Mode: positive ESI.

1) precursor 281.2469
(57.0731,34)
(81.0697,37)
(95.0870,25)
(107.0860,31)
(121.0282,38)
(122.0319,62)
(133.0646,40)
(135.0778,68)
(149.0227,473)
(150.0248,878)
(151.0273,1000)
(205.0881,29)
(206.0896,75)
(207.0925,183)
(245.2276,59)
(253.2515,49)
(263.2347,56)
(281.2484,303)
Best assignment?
Tentative composition C18H33O2+. Another ion of the same compound would help confirm this. Much of the strong signal is not assigned to this ion. Elutes at 1.1 min.

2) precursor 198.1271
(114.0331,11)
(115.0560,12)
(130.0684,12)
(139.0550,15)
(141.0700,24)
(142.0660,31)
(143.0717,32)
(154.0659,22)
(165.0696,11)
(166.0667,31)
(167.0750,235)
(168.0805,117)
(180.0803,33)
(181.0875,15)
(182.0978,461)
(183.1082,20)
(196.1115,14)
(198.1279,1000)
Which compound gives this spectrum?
Tentative composition C14H16N+. The call may need more than this one scan. Elutes at 1.1 min.

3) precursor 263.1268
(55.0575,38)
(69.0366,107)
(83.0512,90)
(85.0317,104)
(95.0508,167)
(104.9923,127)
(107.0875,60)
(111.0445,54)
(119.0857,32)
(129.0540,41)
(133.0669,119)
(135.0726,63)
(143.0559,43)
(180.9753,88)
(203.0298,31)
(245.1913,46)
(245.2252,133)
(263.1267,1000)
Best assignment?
The ion is C15H19O4+. This scan alone may not settle the call. Elutes at 1.1 min.

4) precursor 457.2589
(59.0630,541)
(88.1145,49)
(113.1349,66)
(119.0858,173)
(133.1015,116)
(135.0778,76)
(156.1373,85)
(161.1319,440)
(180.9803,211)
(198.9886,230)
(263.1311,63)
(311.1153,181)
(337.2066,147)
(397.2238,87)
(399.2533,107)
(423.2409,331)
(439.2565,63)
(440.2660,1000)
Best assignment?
Tentative composition C27H37O6+. Another ion of the same compound would help confirm this. Elutes at 1.1 min.

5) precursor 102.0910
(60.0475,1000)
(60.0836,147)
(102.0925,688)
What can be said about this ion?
Tentative composition C5H12NO+. Elutes at 1.1 min.

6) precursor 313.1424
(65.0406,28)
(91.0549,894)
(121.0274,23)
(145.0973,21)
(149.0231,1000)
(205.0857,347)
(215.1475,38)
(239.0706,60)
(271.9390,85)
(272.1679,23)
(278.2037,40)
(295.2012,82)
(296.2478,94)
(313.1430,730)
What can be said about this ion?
Likely Benzyl butyl phthalate, CCCCOC(=O)c1ccccc1C(=O)OCc1ccccc1 or a close isomer (C19H20O4, [M+H]+). Likely class: Benzene and substituted derivatives. Elutes at 1.1 min.
Peak assignments: m/z 313.1430 C19H21O4+ (precursor); m/z 239.0706 C15H11O3+ (C4H10O lost); m/z 205.0857 C12H13O3+; m/z 149.0231 C8H5O3+; m/z 91.0549 C7H7+
Candidates for C19H20O4 [M+H]+, with the chance of each: Benzyl butyl phthalate, CCCCOC(=O)c1ccccc1C(=O)OCc1ccccc1 (0.71); not listed (0.29)

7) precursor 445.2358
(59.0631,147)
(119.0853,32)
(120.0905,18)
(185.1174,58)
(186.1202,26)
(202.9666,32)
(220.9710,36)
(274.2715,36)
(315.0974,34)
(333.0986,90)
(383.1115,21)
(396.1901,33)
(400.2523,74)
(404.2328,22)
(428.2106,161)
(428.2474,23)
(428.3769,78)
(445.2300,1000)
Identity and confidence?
Neutral losses: NH3 to 428.2106. Low-mass fragments fit 119.0853 C9H11+. Elutes at 1.1 min.

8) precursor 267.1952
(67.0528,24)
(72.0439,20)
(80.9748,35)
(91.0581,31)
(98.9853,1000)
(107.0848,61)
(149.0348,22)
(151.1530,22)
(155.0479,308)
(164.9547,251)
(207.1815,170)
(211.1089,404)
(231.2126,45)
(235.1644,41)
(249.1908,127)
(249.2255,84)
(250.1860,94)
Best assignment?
The ion is C16H27O3+. Another ion of the same compound would help confirm this. Much of the strong signal is not assigned to this ion. Elutes at 1.1 min.

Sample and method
Run type: pooled QC
Study: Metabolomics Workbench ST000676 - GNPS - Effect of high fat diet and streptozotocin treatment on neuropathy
